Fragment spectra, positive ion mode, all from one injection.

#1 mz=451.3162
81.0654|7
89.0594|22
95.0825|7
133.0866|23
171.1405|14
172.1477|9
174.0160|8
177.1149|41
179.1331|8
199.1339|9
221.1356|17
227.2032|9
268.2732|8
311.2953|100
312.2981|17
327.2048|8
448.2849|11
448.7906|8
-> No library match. No formula scored well. Small ions: 89.0594 C4H9O2+. Commonly read as 89.0594 (polyethylene glycol unit), though other structures fit. Retention time: 8.0 min.

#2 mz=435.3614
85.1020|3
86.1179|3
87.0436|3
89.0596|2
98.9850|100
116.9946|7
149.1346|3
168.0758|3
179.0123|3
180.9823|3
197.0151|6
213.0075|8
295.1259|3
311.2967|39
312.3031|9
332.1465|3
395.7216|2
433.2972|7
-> Ion formula C24H52O4P+; adduct and structure open. A better scan would help confirm this. Retention time: 8.3 min.

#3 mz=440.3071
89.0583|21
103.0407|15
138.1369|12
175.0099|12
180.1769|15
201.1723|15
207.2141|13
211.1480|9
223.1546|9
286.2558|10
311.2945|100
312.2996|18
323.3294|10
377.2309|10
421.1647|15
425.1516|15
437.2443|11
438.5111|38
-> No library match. No formula scored well. Retention time: 8.0 min.

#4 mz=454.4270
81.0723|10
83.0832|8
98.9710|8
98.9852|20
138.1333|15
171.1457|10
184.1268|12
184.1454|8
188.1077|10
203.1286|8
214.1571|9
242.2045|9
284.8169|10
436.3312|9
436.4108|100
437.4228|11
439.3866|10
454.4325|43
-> Ion formula probably C28H56NO3+. Retention time: 8.3 min.

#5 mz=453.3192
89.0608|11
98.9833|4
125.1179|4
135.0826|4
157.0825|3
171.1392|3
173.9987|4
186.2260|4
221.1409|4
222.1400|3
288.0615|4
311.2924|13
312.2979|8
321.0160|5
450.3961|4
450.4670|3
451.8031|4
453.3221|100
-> Ion formula probably C26H45O6+. A better scan would help confirm this. Retention time: 8.0 min.

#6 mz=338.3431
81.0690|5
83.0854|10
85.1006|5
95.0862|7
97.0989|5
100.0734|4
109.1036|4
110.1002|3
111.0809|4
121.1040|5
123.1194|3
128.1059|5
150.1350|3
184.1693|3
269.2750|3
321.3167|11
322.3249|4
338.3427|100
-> Peaks explained: 128.1059 C7H14NO+, 111.0809 C7H11O+, 95.0862 C7H11+, 85.1006 C6H13+, 83.0854 C6H11+, 81.0690 C6H9+. Ion formula probably C22H44NO+. Retention time: 8.4 min.

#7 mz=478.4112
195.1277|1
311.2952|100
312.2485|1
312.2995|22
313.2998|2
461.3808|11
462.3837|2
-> Ion formula C26H56NO6+; adduct and structure open. Much of the strong signal is not assigned to this ion. Retention time: 8.2 min.

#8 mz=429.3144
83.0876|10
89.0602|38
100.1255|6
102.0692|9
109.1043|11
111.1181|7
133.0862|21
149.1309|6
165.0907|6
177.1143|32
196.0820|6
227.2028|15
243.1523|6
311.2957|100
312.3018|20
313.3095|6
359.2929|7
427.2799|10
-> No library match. No formula scored well. Small ions: 89.0602 C4H9O2+. Commonly read as 89.0602 (polyethylene glycol unit), though other structures fit. Retention time: 8.0 min.

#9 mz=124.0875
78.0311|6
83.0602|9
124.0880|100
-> Ion formula probably C6H10N3+. A better scan would help confirm this. Retention time: 8.2 min.

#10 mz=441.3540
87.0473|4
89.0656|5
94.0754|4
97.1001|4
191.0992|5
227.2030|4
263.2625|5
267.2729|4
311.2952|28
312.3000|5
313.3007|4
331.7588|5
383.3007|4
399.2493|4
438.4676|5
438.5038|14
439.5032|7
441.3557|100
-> Ion formula probably C24H50NaO5+. Another ion of the same compound would help confirm this. Retention time: 8.0 min.

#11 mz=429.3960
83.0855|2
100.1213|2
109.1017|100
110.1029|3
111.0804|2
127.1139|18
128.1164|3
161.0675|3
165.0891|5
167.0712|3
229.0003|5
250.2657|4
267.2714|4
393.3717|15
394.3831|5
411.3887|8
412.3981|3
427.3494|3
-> Ion formula C26H53O4+; adduct and structure open. A better scan would help confirm this. Retention time: 8.4 min.

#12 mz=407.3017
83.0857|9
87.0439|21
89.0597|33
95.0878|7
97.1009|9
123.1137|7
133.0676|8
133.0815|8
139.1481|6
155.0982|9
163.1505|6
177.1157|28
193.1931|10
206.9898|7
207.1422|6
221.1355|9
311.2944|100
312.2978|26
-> Likely formula C21H42O7 ([M+H]+, ion C21H43O7+). A better scan would help confirm this. Retention time: 8.0 min.

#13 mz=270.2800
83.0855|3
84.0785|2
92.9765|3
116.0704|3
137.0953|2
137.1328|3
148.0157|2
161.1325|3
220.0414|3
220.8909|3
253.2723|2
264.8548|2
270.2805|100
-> Ion formula probably C17H36NO+. A better scan would help confirm this. Retention time: 8.1 min.

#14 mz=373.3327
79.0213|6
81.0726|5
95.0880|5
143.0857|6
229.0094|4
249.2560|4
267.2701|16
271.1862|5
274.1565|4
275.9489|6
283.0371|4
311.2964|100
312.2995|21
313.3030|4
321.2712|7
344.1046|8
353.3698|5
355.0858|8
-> Ion formula probably C22H45O4+. A better scan would help confirm this. Retention time: 8.2 min.

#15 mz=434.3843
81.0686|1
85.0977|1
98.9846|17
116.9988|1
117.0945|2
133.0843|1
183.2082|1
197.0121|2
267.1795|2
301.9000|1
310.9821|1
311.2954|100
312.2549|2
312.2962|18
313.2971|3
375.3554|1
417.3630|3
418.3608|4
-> Ion formula C24H52NO5+; adduct and structure open. Much of the strong signal is not assigned to this ion. Retention time: 8.2 min.

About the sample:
Source: Homo sapiens
MS platform: maXis impact HD
Run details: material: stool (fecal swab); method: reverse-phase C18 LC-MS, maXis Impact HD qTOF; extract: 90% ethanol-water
Data set: American Gut Phase 1 - Metabolomics
Tags: human, stool, fecal, metabolome
